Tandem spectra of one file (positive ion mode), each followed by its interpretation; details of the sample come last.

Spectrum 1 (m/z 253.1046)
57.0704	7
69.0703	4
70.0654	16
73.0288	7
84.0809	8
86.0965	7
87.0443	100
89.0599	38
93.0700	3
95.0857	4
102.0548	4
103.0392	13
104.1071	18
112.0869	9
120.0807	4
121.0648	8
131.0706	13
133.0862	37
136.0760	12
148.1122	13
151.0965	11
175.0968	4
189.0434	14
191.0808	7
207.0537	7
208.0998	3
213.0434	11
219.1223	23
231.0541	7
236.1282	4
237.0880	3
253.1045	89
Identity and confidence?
Small ions: 148.1122 C10H14N+, 131.0706 C6H11O3+, 112.0869 C5H10N3+, 104.1071 C5H14NO+, 103.0392 C4H7O3+, 89.0599 C4H9O2+, 87.0443 C4H7O2+, 86.0965 C5H12N+, 84.0809 C5H10N+, 73.0288 C3H5O2+, 70.0654 C4H8N+, 57.0704 C4H9+. Commonly read as 104.1071 (choline), 89.0599 (polyethylene glycol unit), 70.0654 (proline immonium), though other structures fit. It comes off at 51 s.

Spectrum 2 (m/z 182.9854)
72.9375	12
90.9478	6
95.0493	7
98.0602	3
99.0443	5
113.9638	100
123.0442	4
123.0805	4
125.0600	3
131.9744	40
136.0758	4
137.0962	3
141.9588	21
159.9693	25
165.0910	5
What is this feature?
Reads as iron adduct ion (FeC5H7N2O2+). Estimated probability 0.93. It comes off at 52 s.

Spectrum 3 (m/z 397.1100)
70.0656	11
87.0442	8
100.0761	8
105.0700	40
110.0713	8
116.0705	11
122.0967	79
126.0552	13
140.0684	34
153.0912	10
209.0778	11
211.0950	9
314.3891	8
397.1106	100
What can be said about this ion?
Small ions: 122.0967 C8H12N+, 116.0705 C5H10NO2+, 105.0700 C8H9+, 100.0761 C5H10NO+, 87.0442 C4H7O2+, 70.0656 C4H8N+. It comes off at 52 s.

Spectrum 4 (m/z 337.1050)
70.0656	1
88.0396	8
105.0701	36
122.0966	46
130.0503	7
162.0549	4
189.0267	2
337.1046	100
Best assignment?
Best ion formula, uncertain: C18H18NaO5+. A better scan would help confirm this. It comes off at 50 s.

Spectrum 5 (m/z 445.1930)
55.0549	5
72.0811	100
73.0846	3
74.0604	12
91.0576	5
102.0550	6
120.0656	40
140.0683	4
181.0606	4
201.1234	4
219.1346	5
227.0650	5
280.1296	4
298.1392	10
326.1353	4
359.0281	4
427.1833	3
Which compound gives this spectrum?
Ranked ion formulas (unconfirmed): C18H29N4O9+ 0.21. Small ions: 120.0656 C4H10NO3+, 102.0550 C4H8NO2+, 74.0604 C3H8NO+, 72.0811 C4H10N+. It comes off at 52 s.

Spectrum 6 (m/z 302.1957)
62.0605	7 (C2H8NO+)
81.0701	6 (C6H9+)
85.0286	4
86.0966	4
89.0236	3
102.0915	100 (C5H12NO+)
103.0948	5
123.1169	28 (C9H15+)
128.1070	4
302.1956	63 (C15H28NO5+ precursor)
What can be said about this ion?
Tentatively CC1(C)CC(OC(=O)CCC(=O)O)CC(C)(C)N1CCO (C15H27NO5, [M+H]+). Estimated probability 0.64. It comes off at 52 s.
Ranked candidates for C15H27NO5 [M+H]+: 0.64 CC1(C)CC(OC(=O)CCC(=O)O)CC(C)(C)N1CCO; 0.05 CC1(C)CC(O)CC(C)(C)N1CCOC(=O)CCC(=O)O; 0.04 CCON1C(C)(C)CC(OC(=O)CCC(=O)O)CC1(C)C; 0.03 CC(O)N1C(C)(C)CC(OC(=O)CCC(=O)O)CC1(C)C; 0.24 none of these

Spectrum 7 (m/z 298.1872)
57.0706	5 (C4H9+)
59.0498	4
67.0547	4
69.0704	4
70.0657	22
73.0289	4 (C3H5O2+)
81.0701	17 (C6H9+)
84.9599	11
87.0443	100 (C4H7O2+)
88.0474	4
89.0601	11 (C4H9O2+)
93.0701	4 (C7H9+)
95.0859	12 (C7H11+)
98.0599	3
103.0393	11 (C4H7O3+)
105.0699	12 (C8H9+)
109.1013	10 (C8H13+)
111.0805	5 (C7H11O+)
112.0872	11
121.0653	6 (C8H9O+)
121.1015	6 (C9H13+)
122.0971	3
131.0708	5 (C6H11O3+)
133.0862	4 (C6H13O3+)
135.1172	3
137.0962	3
138.0543	3
157.1017	6
159.1173	4
170.0583	3
175.0967	7
235.1175	16 (C10H19O6+)
271.0366	4
275.0556	3
281.1360	5
289.0443	5
What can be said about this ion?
Best ion formula, uncertain: C12H28NO7+. A better scan would help confirm this. Estimated probability 0.74. It comes off at 53 s.

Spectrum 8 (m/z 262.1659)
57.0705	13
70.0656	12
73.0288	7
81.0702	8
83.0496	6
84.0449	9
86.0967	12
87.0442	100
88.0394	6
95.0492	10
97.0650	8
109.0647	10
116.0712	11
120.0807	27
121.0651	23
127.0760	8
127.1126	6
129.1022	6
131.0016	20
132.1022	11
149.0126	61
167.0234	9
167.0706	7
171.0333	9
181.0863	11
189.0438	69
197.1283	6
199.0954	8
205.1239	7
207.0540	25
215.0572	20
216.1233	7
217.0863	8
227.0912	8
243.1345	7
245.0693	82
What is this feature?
Ion formula C12H24NO5+; adduct and structure open. A better scan would help confirm this. It comes off at 50 s.

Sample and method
Organism: Homo sapiens
Instrument: Q Exactive
Study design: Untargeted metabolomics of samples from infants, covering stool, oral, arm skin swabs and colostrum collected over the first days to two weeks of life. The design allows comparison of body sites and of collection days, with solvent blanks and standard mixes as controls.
Sample: extract: ethanol-water (9:1); method: C18 reverse phase, positive ESI, Q Exactive; material: feces; time: day 5
